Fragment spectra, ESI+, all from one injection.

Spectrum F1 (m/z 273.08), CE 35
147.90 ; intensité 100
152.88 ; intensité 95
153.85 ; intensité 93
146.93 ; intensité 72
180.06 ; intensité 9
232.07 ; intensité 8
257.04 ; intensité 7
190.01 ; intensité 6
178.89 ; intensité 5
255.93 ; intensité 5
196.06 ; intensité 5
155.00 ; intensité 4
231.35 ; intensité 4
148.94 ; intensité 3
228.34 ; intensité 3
Best ion formula, uncertain: C15H13O5+. This spectrum alone may not be enough to confirm it. RT = 27.5 min

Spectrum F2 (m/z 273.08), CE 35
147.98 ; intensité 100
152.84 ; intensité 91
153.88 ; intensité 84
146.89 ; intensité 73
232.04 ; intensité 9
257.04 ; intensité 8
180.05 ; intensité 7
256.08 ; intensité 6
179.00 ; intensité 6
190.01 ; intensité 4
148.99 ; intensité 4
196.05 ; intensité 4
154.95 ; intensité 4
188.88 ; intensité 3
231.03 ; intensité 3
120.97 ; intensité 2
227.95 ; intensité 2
Best ion formula, uncertain: C15H13O5+. This spectrum alone may not be enough to confirm it. RT = 27.6 min

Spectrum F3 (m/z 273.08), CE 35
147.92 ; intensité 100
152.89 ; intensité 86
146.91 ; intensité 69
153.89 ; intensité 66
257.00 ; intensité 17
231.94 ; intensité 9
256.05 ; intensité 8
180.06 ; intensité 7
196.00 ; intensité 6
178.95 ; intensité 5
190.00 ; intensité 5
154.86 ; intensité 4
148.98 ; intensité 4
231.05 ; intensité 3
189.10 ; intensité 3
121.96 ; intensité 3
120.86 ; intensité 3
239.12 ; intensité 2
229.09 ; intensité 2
Best ion formula, uncertain: C15H13O5+. This spectrum alone may not be enough to confirm it. RT = 27.5 min

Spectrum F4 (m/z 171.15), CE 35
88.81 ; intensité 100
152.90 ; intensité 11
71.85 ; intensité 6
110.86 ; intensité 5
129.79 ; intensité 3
Best ion formula, uncertain: C9H19N2O+. This spectrum alone may not be enough to confirm it. RT = 27.4 min

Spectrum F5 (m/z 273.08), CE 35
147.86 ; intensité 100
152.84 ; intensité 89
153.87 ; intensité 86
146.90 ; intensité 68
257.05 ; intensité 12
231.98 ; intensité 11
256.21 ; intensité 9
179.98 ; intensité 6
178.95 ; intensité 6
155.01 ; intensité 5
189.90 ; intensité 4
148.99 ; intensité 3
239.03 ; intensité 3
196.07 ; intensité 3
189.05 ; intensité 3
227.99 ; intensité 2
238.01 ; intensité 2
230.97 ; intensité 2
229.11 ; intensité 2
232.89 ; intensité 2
Best ion formula, uncertain: C15H13O5+. This spectrum alone may not be enough to confirm it. RT = 27.5 min

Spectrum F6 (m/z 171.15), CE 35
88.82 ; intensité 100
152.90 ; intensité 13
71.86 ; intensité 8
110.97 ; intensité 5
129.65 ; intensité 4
Best ion formula, uncertain: C9H19N2O+. This spectrum alone may not be enough to confirm it. RT = 27.4 min

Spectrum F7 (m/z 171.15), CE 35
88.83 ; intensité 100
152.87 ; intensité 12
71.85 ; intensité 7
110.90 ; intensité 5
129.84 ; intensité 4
Best ion formula, uncertain: C9H19N2O+. This spectrum alone may not be enough to confirm it. RT = 27.5 min

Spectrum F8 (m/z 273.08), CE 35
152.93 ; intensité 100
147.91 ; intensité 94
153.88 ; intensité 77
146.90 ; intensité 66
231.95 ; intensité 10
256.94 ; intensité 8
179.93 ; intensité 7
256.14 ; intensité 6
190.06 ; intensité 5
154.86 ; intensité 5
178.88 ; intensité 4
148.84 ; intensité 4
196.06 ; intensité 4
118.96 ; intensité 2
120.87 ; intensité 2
Best ion formula, uncertain: C15H13O5+. This spectrum alone may not be enough to confirm it. RT = 27.6 min

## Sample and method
Source given for the study: Solanum lycopersicum
Mass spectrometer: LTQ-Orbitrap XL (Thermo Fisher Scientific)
Sample: dev stage: stage 2 fruit; tissue: fruit; isolate: KTP001; organism: Solanum lycopersicum
Title: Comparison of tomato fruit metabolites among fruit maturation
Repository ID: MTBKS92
